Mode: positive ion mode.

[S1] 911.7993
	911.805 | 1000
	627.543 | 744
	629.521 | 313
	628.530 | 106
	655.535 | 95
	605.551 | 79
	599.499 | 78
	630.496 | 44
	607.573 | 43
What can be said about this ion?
Ion formula probably C59H107O6+. Another ion of the same compound would help confirm this. Much of the strong signal is not assigned to this ion. It comes off at 28.8 min.

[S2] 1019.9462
	1019.950 | 1000 C72H123O2+ (precursor)
	369.351 | 422 C27H45+
	161.132 | 164 C12H17+
	147.117 | 163 C11H15+
	135.117 | 139 C10H15+
	149.132 | 126 C11H17+
	95.085 | 125 C7H11+
	737.694 | 125 C54H89+
	109.101 | 119 C8H13+
	175.148 | 92 C13H19+
	689.621 | 89 C48H81O2+
	121.101 | 86 C9H13+
	123.117 | 81 C9H15+
	697.666 | 70 C51H85+
	743.663 | 69
	163.148 | 66 C12H19+
	107.085 | 65 C8H11+
	189.164 | 62 C14H21+
	287.272 | 53 C21H35+
	703.635 | 53 C49H83O2+
	651.606 | 53 C45H79O2+
	97.101 | 49 C7H13+
	247.243 | 49 C18H31+
	219.210 | 49 C16H27+
	367.335 | 47 C27H43+
	205.195 | 45 C15H25+
	137.132 | 45 C10H17+
	243.210 | 43 C18H27+
	301.289 | 43 C22H37+
	363.325 | 42 C24H43O2+
	111.117 | 42 C8H15+
	229.195 | 41 C17H25+
	215.179 | 40 C16H23+
	259.242 | 40 C19H31+
	273.258 | 40 C20H33+
	233.226 | 40 C17H29+
Annotation?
Likely formula C72H122O2 ([M+H]+, ion C72H123O2+). A better scan would help confirm this. Confidence 0.71. It comes off at 28.7 min.
Structure candidates for C72H122O2 [M+H]+, most likely first: CC(C)CCCC(C)C1CCC2C3CC=C4CC(CCCCCCCCC=CCCCCCCCC(=O)OC5CCC6(C)C(=CCC7C6CCC6(C)C(C(C)CCCC(C)C)CCC76)C5)CCC4(C)C3CCC12C: 0.25; something else: 0.75

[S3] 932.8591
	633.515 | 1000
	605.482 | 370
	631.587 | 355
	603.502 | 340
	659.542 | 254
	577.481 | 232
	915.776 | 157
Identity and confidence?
Ion formula probably C59H114NO6+. Much of the strong signal is not assigned to this ion. It comes off at 28.7 min.

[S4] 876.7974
	577.472 | 1000 C35H63NO5+•
	603.489 | 613
	859.642 | 149
	579.477 | 67
	576.695 | 61
	575.468 | 54
	602.521 | 46
Which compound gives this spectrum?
Ion formula probably C55H106NO6+. A better scan would help confirm this. Confidence 0.77. It comes off at 28.9 min.

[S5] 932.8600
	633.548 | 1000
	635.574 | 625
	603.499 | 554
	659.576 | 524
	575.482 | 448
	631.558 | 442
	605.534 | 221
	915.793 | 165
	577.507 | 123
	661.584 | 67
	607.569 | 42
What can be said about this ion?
Ion formula probably C59H114NO6+. Much of the strong signal is not assigned to this ion. It comes off at 28.9 min.

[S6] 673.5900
	673.589 | 1000 C45H78NaO2+ (precursor)
	305.245 | 679 C18H34NaO2+
	369.351 | 139 C27H45+
What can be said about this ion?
Likely formula C45H78O2 ([M+Na]+, ion C45H78NaO2+). Likely class: Steroids and steroid derivatives. Confidence 0.81. It comes off at 28.7 min.

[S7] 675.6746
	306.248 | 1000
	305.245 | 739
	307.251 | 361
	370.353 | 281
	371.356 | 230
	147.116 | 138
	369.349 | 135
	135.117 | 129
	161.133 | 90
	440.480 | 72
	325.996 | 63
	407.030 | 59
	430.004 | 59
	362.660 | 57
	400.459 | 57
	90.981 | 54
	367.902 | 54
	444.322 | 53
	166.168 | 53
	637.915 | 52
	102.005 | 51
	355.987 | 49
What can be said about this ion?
Small ions: 161.133 C12H17+, 147.116 C11H15+, 135.117 C10H15+. No confident formula. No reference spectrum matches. It comes off at 28.6 min.

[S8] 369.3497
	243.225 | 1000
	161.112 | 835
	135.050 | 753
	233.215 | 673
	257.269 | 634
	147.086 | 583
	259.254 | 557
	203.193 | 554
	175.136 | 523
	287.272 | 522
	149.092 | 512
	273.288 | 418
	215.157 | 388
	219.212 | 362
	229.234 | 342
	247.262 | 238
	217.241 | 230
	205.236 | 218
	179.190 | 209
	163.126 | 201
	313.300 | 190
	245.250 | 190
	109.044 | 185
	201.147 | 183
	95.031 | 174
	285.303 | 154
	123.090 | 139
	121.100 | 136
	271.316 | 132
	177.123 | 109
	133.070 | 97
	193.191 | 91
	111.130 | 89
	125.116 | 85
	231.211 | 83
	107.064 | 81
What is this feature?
The ion is C27H45+. A better scan would help confirm this. Much of the strong signal is not assigned to this ion. It comes off at 28.9 min.

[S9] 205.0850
	149.095 | 1000 C10H13O+
	104.051 | 195
	135.126 | 175
	105.119 | 134
	163.969 | 115
	121.113 | 56
	109.136 | 49
Identity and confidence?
Ion formula probably C12H13O3+. Confidence 0.70. It comes off at 29.0 min.
Structure candidates for C12H12O3 [M+H]+, most likely first: 4-ethyl-7-methoxycoumarin, CCc1cc(=O)oc2cc(OC)ccc12: 0.38; something else: 0.62

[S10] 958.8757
	601.473 | 1000
	659.558 | 864 C42H75O5+
	661.561 | 817 C41H75NO5+•
	941.763 | 527
	603.486 | 107 C37H65NO5+•
	685.542 | 101
	575.485 | 76
	657.578 | 74 C43H77O4+
	923.792 | 65
Best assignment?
Ion formula probably C61H116NO6+. Confidence 0.85. It comes off at 28.8 min.

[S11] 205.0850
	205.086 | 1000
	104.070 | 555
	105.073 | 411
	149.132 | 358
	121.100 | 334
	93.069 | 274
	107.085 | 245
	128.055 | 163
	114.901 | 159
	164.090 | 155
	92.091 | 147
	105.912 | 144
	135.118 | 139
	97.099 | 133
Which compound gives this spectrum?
The ion is C12H13O3+. A better scan would help confirm this. It comes off at 29.0 min.

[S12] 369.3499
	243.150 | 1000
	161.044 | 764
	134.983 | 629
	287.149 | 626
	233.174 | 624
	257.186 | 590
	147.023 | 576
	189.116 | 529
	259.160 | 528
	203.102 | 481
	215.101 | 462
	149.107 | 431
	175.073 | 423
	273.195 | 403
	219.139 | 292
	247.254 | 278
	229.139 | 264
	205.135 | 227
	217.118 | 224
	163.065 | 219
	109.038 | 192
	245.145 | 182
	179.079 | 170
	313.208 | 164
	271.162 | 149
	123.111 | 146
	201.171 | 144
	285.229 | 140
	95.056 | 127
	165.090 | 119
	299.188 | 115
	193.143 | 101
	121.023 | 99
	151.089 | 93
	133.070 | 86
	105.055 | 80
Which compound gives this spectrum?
Ion formula probably C27H45+. A better scan would help confirm this. Much of the strong signal is not assigned to this ion. It comes off at 29.1 min.

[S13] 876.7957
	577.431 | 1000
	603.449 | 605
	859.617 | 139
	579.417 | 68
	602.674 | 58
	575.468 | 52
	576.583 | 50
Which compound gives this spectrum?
Ion formula probably C55H106NO6+. Much of the strong signal is not assigned to this ion. It comes off at 29.0 min.

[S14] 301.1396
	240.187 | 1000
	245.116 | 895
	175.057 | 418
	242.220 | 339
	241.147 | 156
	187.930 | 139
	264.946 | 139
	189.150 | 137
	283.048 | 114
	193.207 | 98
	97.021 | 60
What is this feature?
Ion formula probably C16H22NaO4+. A better scan would help confirm this. It comes off at 29.1 min.

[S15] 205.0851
	149.059 | 1000 C9H9O2+
	104.108 | 277
	105.088 | 218
	164.055 | 152
	109.096 | 79
	187.228 | 78
	145.038 | 62
	123.113 | 42
Best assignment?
Ion formula probably C12H13O3+. Confidence 0.72. It comes off at 29.1 min.

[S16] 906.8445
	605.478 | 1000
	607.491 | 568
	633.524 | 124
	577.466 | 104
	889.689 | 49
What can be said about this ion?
Ion formula probably C57H112NO6+. Much of the strong signal is not assigned to this ion. It comes off at 28.9 min.

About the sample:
Instrument: LTQ Velos ETD
Sample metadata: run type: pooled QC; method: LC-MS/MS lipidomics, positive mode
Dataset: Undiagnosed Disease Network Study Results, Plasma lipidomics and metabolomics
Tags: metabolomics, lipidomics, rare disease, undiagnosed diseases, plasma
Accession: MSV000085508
